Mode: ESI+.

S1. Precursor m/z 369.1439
70.0659 = 29 = C4H8N+
72.0818 = 15 = C4H10N+
81.0341 = 19 = C5H5O+
86.0971 = 35 = C5H12N+
95.0864 = 13 = C7H11+
151.0388 = 13 = C8H7O3+
207.0661 = 50 = C11H11O4+
210.1142 = 17 = C11H16NO3+
224.1284 = 100
297.1129 = 40 = C18H17O4+ (C2H4N2O lost)
324.1266 = 17
346.1281 = 16
351.0953 = 16
369.1409 = 33
Identity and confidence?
Ion formula probably C20H21N2O5+. This ion alone may not settle the call. tR 9.9 min.

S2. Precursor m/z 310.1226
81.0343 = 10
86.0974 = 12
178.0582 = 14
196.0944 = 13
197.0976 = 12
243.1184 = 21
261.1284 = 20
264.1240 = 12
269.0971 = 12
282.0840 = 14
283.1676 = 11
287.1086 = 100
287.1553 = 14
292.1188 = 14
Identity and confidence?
Fragments with one fitting formula: 81.0343 C5H5O+. tR 9.9 min.

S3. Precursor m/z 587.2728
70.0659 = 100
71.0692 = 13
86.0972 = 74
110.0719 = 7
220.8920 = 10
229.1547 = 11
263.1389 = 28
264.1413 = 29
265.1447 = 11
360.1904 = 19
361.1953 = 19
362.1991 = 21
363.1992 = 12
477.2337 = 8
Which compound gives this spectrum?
Fragments with one fitting formula: 110.0719 C5H8N3+, 86.0972 C5H12N+, 70.0659 C4H8N+. tR 9.9 min.

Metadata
Source given for the study: cereal vinegar sediment (food)
Instrument: Q Exactive HF-X
Run details: material: cereal vinegar sediment; extract: 80% methanol; method: positive mode, HSS T3, Q Exactive HF-X
Dataset: LC-MS raw data for cereal vinegar sediments
Accession: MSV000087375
